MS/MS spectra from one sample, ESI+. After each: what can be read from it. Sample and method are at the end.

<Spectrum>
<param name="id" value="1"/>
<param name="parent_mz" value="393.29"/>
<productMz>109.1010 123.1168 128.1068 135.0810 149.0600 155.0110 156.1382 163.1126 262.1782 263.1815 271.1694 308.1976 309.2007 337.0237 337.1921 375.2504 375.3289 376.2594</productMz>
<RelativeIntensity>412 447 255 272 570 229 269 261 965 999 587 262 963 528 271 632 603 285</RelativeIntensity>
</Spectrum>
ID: Low-mass fragments fit 163.1126 C11H15O+, 135.0810 C9H11O+, 123.1168 C9H15+, 109.1010 C8H13+. Retention time: 17.2 min.

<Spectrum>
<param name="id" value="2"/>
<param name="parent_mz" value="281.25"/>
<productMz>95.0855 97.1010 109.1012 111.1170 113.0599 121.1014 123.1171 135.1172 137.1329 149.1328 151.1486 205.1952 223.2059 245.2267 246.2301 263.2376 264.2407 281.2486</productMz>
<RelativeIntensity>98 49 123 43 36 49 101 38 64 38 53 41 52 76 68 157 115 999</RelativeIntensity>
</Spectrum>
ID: Unknown. Retention time: 17.4 min.

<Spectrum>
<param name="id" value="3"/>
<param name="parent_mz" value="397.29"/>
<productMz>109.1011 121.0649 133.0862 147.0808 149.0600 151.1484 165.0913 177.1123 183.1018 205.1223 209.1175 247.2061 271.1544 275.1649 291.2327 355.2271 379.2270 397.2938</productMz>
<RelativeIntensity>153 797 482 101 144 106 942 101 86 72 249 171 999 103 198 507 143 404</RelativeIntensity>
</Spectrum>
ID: Low-mass fragments fit 151.1484 C11H19+, 133.0862 C6H13O3+, 121.0649 C8H9O+, 109.1011 C8H13+. Possible markers: 133.0862 (polyethylene glycol unit). Retention time: 17.5 min.

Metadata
Source: Homo sapiens
Instrument: LTQ Orbitrap Velos
Run details: treatment: mock infection; extract: MPLEx chloroform phase (lipids); method: lipidomics, positive mode, HSS T3 column, LTQ Orbitrap Velos; time: 36 h; material: primary human microvascular endothelial cells
Study: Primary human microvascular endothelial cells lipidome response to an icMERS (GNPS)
